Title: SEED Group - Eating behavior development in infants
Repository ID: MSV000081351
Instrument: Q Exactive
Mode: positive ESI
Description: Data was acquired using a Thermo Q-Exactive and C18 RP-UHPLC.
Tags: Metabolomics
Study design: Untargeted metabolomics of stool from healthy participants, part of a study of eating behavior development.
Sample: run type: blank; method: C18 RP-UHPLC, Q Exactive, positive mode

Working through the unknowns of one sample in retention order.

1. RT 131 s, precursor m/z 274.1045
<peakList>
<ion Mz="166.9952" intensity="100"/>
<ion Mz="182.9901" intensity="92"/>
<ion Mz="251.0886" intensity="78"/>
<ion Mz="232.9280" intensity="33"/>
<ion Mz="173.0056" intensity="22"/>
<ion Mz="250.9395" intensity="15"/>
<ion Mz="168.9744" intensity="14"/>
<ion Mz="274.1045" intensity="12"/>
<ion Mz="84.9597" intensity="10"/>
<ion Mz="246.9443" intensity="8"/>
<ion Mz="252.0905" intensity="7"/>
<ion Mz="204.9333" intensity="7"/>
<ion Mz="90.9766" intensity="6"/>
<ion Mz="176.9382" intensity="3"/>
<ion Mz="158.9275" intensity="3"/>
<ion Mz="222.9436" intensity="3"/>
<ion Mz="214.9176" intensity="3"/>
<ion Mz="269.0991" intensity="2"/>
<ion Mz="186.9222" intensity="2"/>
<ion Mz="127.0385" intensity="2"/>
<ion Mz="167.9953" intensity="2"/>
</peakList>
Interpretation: Ion formula probably C13H17NNaO4+. Another ion of the same compound would help confirm this. Some main peaks are unassigned, so the spectrum may be mixed.

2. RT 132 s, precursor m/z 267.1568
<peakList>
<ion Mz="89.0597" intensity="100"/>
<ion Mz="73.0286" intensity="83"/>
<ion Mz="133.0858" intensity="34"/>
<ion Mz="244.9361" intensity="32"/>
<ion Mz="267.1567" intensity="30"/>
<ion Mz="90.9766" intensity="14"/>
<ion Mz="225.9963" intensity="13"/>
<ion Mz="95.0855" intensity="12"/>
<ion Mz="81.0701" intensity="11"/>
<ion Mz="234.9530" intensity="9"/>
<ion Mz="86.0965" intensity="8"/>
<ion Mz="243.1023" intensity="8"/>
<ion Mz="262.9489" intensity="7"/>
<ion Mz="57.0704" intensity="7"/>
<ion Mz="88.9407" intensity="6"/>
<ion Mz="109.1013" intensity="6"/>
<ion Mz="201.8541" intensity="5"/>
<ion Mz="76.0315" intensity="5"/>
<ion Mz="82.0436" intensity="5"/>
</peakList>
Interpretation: Ion formula probably C15H23O4+. Estimated probability 0.50.
Peak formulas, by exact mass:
  m/z 57.0704 C4H9+
  m/z 73.0286 C3H5O2+
  m/z 81.0701 C6H9+
  m/z 95.0855 C7H11+
  m/z 109.1013 C8H13+
  m/z 267.1567 C15H23O4+ (precursor)

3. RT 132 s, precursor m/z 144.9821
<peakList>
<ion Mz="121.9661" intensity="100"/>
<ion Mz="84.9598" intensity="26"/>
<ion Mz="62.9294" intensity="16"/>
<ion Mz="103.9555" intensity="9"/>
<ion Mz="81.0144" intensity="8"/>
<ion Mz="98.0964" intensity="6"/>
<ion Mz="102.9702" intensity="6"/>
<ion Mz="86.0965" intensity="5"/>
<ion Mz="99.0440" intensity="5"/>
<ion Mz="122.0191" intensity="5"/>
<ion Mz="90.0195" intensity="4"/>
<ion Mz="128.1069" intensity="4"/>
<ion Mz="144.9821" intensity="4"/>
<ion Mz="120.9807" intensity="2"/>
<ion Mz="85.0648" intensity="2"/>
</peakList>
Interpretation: Reads as iron adduct ion (FeC3H7NO2+). Estimated probability 0.97.

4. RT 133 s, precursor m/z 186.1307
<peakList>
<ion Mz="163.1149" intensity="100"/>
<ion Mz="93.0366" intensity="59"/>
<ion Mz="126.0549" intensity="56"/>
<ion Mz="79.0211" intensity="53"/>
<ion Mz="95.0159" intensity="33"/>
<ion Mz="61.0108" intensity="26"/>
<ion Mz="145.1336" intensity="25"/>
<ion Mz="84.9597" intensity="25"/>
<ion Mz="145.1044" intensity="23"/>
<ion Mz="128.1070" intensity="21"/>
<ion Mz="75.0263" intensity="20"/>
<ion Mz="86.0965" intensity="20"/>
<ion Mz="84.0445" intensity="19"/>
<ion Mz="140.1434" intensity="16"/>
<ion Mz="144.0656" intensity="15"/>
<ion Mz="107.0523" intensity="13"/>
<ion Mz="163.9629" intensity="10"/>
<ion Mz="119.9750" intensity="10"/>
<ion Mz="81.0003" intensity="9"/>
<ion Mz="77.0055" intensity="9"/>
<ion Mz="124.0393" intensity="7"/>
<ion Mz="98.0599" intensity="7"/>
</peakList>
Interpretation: Low-mass fragments fit 140.1434 C9H18N+, 86.0965 C5H12N+. Often a marker: 86.0965 (leucine or isoleucine immonium); isomers are possible.

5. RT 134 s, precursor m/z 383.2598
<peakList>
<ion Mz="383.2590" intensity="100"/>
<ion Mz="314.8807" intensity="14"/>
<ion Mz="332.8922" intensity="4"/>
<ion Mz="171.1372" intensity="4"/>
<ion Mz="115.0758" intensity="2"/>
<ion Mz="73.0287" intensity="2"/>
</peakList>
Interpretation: Low-mass fragments fit 115.0758 C6H11O2+, 73.0287 C3H5O2+.

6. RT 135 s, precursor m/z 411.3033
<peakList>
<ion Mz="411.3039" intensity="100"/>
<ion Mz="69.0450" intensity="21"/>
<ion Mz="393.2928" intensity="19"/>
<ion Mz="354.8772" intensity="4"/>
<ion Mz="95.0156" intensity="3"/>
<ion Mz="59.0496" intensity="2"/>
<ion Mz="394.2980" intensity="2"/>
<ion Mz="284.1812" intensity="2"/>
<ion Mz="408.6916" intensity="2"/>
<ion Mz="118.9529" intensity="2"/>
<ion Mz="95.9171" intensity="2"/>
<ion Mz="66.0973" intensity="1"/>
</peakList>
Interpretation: Ranked ion formulas (unconfirmed): C23H43N2O2S+ 0.35. Mass differences fit H2O to 393.2928. Low-mass fragments fit 69.0450 C3H5N2+, 59.0496 C3H7O+.

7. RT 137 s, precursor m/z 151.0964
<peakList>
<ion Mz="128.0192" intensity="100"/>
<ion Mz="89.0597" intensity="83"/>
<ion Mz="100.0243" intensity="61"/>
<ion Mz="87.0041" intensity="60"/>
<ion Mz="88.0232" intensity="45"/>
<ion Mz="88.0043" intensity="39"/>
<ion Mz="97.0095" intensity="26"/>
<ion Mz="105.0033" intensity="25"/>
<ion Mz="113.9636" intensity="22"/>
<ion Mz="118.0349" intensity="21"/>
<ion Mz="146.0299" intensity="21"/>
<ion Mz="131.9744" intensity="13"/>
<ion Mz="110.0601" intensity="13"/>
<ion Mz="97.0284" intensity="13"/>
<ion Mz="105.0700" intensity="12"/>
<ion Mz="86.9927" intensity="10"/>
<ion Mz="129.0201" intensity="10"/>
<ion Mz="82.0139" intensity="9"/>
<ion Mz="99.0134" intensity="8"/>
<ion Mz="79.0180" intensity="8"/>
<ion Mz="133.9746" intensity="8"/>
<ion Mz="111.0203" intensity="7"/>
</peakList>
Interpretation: Ion formula C6H15O4+; adduct and structure open. Some main peaks are unassigned, so the spectrum may be mixed.

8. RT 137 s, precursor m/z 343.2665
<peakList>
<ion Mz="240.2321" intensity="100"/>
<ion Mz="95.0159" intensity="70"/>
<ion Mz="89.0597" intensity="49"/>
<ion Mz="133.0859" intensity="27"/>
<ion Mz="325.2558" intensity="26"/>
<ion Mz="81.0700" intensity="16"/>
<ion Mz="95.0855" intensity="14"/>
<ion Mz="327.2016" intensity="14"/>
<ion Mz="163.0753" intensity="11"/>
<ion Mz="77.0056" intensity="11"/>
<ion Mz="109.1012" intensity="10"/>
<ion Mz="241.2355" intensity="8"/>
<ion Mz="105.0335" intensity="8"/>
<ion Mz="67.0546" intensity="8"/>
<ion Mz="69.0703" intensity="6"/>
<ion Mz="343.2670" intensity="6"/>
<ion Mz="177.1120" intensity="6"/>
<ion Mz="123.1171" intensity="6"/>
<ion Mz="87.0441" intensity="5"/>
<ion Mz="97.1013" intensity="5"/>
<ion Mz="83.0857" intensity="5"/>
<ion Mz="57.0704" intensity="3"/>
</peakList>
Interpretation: Mass differences fit H2O to 325.2558. Low-mass fragments fit 133.0859 C6H13O3+, 123.1171 C9H15+, 109.1012 C8H13+, 97.1013 C7H13+, 95.0855 C7H11+, 89.0597 C4H9O2+, 87.0441 C4H7O2+, 83.0857 C6H11+, 81.0700 C6H9+, 69.0703 C5H9+, 67.0546 C5H7+. Often a marker: 133.0859 (polyethylene glycol unit), 89.0597 (polyethylene glycol unit); isomers are possible.

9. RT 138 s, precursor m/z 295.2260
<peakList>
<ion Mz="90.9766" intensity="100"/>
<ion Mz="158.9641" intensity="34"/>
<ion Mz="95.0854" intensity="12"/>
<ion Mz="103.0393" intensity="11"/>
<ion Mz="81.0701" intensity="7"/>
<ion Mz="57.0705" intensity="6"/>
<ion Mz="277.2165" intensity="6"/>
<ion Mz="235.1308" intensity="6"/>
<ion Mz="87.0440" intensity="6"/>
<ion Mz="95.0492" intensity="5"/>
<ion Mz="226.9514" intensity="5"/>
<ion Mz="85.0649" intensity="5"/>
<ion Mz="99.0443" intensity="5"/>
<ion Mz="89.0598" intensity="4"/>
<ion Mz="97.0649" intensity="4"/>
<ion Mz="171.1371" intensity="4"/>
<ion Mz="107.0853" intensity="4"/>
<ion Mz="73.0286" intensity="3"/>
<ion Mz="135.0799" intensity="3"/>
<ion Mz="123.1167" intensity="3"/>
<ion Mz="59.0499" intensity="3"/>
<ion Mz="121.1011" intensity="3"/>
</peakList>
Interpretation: Low-mass fragments fit 103.0393 C4H7O3+, 95.0854 C7H11+, 95.0492 C6H7O+, 87.0440 C4H7O2+, 81.0701 C6H9+, 57.0705 C4H9+.

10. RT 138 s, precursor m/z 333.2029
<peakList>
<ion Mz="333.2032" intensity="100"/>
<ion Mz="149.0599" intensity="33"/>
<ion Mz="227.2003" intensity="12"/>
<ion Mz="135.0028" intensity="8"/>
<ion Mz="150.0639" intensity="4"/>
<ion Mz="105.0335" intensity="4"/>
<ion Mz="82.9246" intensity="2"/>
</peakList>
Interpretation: Ranked ion formulas (unconfirmed): C18H30NaO4+ 0.13.

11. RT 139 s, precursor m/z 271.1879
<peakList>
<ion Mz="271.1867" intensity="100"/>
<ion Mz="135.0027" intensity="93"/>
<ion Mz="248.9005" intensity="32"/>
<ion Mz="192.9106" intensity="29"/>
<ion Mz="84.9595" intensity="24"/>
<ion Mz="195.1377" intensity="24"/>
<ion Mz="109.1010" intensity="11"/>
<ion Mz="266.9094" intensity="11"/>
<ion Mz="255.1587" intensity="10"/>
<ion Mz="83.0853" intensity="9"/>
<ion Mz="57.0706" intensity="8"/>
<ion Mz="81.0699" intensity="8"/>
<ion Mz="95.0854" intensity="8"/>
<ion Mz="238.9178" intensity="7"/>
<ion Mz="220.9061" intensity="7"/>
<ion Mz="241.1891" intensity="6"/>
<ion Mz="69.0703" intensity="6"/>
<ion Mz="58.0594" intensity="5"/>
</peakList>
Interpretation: Low-mass fragments fit 69.0703 C5H9+, 57.0706 C4H9+.

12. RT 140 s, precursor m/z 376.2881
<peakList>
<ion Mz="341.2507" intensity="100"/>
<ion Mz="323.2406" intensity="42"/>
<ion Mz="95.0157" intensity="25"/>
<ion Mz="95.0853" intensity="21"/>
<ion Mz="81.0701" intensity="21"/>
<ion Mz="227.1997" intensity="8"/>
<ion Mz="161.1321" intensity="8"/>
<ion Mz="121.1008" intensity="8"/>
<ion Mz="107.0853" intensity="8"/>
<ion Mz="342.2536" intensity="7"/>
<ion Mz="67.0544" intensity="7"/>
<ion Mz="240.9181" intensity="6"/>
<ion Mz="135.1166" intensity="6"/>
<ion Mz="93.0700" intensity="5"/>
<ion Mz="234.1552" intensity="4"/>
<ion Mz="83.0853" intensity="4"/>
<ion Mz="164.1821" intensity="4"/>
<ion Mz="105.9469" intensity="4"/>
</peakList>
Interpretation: Ion formula probably C20H42NO3S+. Estimated probability 0.54.
Peak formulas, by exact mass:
  m/z 67.0544 C5H7+
  m/z 81.0701 C6H9+
  m/z 83.0853 C6H11+
  m/z 93.0700 C7H9+
  m/z 95.0157 C2H7O2S+
  m/z 95.0853 C7H11+
  m/z 107.0853 C8H11+
  m/z 121.1008 C9H13+
  m/z 135.1166 C10H15+
  m/z 161.1321 C12H17+
  m/z 227.1997 C14H27O2+
  m/z 323.2406 C20H35OS+ (2 H2O + NH3 lost)
  m/z 341.2507 C20H37O2S+ (H2O + NH3 lost)

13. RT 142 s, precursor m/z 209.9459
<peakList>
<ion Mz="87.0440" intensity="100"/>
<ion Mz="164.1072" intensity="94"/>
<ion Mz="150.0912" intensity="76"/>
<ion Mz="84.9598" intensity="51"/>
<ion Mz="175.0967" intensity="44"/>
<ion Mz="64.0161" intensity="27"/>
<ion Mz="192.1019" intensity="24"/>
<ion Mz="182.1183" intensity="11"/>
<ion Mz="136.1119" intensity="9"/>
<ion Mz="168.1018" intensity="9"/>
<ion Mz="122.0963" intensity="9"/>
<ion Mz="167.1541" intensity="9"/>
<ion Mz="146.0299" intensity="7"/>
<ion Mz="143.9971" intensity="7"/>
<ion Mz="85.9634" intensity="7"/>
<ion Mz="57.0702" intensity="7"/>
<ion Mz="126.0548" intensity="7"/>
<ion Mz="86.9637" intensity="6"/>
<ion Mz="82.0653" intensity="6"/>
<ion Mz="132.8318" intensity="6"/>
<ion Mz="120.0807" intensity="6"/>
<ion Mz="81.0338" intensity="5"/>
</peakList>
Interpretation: Unassigned.

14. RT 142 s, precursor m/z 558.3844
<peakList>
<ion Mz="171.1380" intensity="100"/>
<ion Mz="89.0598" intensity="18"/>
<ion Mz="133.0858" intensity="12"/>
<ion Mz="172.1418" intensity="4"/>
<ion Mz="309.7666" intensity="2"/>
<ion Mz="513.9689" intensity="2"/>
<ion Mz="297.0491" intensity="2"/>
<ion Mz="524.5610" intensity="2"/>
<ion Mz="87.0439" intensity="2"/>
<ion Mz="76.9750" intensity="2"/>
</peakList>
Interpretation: [M+NH4]+ of C26H52O11, probably CCCCCCCC(=O)OCCOCCOCCOCCOCCOCCOCCOCCOCCO. Estimated probability 0.73.
Ranked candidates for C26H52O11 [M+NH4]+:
  CCCCCCCC(=O)OCCOCCOCCOCCOCCOCCOCCOCCOCCO: 0.73
  CCCCC(CC)C(=O)OCCOCCOCCOCCOCCOCCOCCOCCOCCO: 0.05
  not listed: 0.22
Peak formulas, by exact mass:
  m/z 89.0598 C4H9O2+
  m/z 133.0858 C6H13O3+
  m/z 171.1380 C10H19O2+

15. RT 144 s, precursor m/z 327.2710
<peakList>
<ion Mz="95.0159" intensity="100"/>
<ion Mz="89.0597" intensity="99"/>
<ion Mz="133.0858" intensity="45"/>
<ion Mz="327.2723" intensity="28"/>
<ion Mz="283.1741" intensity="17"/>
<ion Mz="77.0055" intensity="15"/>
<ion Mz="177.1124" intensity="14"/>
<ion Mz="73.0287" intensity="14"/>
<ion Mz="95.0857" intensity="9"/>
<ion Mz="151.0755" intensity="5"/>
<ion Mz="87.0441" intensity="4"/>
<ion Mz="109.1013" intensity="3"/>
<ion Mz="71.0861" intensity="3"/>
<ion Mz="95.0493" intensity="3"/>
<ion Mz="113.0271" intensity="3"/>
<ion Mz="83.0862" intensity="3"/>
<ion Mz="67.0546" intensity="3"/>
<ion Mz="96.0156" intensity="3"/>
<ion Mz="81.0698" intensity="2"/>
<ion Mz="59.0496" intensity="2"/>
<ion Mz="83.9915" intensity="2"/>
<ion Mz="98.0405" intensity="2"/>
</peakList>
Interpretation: Low-mass fragments fit 95.0857 C7H11+, 89.0597 C4H9O2+, 73.0287 C3H5O2+. Often a marker: 89.0597 (polyethylene glycol unit); isomers are possible.

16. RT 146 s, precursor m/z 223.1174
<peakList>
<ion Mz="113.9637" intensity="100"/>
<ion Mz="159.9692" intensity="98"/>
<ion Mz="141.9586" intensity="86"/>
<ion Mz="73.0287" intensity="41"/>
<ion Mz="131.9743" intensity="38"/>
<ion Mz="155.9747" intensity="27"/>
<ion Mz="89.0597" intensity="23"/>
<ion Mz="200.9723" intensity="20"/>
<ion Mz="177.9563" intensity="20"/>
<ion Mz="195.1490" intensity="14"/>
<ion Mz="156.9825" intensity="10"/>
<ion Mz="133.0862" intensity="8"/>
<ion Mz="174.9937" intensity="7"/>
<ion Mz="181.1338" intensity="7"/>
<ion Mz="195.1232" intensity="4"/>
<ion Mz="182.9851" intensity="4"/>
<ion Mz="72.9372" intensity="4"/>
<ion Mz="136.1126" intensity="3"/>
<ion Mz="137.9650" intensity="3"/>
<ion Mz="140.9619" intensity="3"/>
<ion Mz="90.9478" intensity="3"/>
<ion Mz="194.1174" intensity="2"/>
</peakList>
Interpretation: Ion formula C9H19O6+; adduct and structure open. Some main peaks are unassigned, so the spectrum may be mixed.

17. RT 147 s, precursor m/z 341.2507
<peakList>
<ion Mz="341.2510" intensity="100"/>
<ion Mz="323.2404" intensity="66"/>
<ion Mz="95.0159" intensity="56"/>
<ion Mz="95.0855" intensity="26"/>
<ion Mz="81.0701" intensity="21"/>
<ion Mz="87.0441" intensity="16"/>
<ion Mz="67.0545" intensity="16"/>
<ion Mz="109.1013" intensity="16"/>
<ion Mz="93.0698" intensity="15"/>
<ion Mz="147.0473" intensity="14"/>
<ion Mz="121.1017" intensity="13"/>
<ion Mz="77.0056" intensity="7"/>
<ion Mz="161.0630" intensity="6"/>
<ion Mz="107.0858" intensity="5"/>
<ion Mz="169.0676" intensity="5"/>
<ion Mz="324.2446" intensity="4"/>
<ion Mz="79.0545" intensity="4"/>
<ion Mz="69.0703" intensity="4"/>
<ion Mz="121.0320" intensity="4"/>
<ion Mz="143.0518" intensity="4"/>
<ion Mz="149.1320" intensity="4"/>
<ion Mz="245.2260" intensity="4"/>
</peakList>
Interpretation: Ranked ion formulas (unconfirmed): C20H37O2S+ 0.81. Under C20H37O2S+: assigned ions: 323.2404 C20H35OS+, 245.2260 C18H29+, 169.0676 C9H13OS+, 161.0630 C7H13O2S+, 149.1320 C11H17+, 147.0473 C6H11O2S+, 143.0518 C7H11OS+, 121.1017 C9H13+, 121.0320 C4H9O2S+, 109.1013 C8H13+, 107.0858 C8H11+, 95.0855 C7H11+, 95.0159 C2H7O2S+, 93.0698 C7H9+, 87.0441 C4H7O2+, 81.0701 C6H9+, 79.0545 C6H7+, 77.0056 C2H5OS+, 69.0703 C5H9+, 67.0545 C5H7+. Mass differences fit H2O to 323.2404.

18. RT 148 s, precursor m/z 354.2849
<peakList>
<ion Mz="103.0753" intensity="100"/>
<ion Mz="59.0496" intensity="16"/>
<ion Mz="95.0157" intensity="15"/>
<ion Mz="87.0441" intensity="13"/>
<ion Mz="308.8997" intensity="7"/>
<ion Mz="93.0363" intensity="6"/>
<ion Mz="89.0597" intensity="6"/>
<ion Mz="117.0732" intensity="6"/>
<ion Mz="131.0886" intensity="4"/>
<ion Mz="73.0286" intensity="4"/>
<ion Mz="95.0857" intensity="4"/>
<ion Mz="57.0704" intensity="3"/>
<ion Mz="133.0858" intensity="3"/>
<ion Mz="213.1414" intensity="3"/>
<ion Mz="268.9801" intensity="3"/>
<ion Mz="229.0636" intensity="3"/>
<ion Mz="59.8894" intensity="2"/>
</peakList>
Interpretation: Likely formula C17H36O6 ([M+NH4]+, ion C17H40NO6+). Estimated probability 0.90.
Ranked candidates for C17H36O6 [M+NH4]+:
  CCCCOCCOCCOCOCCOCCOCCCC: 0.32
  not listed: 0.68
Peak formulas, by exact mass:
  m/z 59.0496 C3H7O+
  m/z 73.0286 C3H5O2+
  m/z 87.0441 C4H7O2+
  m/z 89.0597 C4H9O2+
  m/z 103.0753 C5H11O2+

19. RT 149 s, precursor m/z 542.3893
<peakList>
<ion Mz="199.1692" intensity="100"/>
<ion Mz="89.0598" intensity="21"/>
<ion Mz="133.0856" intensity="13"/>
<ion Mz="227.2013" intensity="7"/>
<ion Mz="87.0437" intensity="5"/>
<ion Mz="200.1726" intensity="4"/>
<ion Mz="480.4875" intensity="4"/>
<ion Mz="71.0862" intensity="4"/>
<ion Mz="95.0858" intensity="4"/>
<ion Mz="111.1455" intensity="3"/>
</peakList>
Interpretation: [M+NH4]+ of C26H52O10, probably CCCCCCCCCC(=O)OCCOCCOCCOCCOCCOCCOCCOCCO. Estimated probability 0.70.
Ranked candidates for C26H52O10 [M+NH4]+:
  CCCCCCCCCC(=O)OCCOCCOCCOCCOCCOCCOCCOCCO: 0.70
  not listed: 0.30
Peak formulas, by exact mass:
  m/z 87.0437 C4H7O2+
  m/z 89.0598 C4H9O2+
  m/z 133.0856 C6H13O3+
  m/z 199.1692 C12H23O2+
  m/z 227.2013 C14H27O2+

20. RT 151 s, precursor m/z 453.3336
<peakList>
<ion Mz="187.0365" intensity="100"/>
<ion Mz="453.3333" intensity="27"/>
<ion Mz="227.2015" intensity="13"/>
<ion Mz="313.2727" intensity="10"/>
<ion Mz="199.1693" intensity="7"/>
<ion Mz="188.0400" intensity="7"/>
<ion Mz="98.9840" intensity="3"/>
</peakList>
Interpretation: Ranked ion formulas (unconfirmed): C23H50O6P+ 0.71. The first would be C23H49O6P as [M+H]+. Under C23H50O6P+: fragments: 313.2727 C19H37O3+, 227.2015 C14H27O2+, 199.1693 C12H23O2+, 187.0365 C4H12O6P+.

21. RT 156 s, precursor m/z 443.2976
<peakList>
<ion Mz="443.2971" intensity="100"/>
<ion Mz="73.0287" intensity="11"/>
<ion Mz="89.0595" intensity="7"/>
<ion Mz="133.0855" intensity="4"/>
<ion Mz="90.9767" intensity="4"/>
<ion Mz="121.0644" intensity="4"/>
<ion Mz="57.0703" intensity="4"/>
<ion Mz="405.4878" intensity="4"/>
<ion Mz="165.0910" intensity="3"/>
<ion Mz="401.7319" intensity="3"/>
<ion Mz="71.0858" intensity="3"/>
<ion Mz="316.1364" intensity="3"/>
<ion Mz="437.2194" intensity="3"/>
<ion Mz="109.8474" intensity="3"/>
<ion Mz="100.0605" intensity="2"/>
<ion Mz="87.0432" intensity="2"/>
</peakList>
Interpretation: Ranked ion formulas (unconfirmed): C22H44NaO7+ 0.10; C24H43O7+ 0.09. Low-mass fragments fit 89.0595 C4H9O2+, 73.0287 C3H5O2+, 71.0858 C5H11+, 57.0703 C4H9+. Often a marker: 89.0595 (polyethylene glycol unit); isomers are possible.

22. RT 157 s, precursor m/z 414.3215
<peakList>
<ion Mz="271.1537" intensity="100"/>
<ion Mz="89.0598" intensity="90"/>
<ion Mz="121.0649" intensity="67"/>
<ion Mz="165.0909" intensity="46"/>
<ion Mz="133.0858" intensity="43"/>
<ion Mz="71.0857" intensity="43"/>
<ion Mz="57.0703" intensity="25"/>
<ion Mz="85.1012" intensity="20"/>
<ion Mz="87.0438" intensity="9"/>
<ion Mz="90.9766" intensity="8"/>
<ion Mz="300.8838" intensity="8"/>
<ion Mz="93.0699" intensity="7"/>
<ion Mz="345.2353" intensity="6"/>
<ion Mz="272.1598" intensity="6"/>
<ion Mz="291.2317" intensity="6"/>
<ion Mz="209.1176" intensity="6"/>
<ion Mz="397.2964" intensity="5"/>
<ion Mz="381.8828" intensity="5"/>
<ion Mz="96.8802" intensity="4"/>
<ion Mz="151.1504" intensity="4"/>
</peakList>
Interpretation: Tentatively nonoxynol 4, CCCCCCCCCc1ccc(OCCOCCOCCOCCO)cc1 or a related isomer (C23H40O5, [M+NH4]+). Estimated probability 0.51.
Ranked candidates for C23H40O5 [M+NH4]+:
  CCCCCCC(C)(C)c1ccc(OCCOCCOCCOCCO)cc1: 0.30
  nonoxynol 4, CCCCCCCCCc1ccc(OCCOCCOCCOCCO)cc1: 0.19
  not listed: 0.51
Peak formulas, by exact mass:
  m/z 57.0703 C4H9+
  m/z 71.0857 C5H11+
  m/z 85.1012 C6H13+
  m/z 87.0438 C4H7O2+
  m/z 93.0699 C7H9+
  m/z 121.0649 C8H9O+
  m/z 165.0909 C10H13O2+
  m/z 209.1176 C12H17O3+
  m/z 271.1537 C14H23O5+
  m/z 397.2964 C23H41O5+ (NH3 lost)
